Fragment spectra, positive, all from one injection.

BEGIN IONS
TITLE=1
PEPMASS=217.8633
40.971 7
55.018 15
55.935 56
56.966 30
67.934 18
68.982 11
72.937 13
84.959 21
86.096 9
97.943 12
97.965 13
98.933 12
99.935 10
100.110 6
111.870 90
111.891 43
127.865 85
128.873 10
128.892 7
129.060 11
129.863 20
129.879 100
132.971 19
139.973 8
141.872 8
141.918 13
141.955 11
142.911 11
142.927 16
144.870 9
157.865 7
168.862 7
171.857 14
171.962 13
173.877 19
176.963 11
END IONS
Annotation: Losses from the precursor: CH2O2 to 171.857. No confident formula. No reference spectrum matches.

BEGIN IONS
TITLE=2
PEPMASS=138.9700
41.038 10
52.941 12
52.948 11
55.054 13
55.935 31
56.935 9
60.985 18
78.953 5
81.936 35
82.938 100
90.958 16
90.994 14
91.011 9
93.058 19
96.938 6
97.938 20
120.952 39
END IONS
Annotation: No confident formula. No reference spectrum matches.

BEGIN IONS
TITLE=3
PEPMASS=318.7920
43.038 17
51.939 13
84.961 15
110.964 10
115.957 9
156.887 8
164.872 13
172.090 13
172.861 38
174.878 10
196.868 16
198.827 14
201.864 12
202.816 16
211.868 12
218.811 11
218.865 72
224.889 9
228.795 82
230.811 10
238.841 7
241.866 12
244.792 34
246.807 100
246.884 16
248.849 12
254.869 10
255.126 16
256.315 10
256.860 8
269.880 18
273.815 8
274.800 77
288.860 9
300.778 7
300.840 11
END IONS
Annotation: Likely inorganic or metal-containing ion. Estimated probability 0.80.

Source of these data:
Organism: Homo sapiens
Instrument: 6545 Q-TOF LC/MS
Dataset: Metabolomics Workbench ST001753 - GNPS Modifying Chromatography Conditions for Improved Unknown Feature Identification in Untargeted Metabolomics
Keywords: GNPS
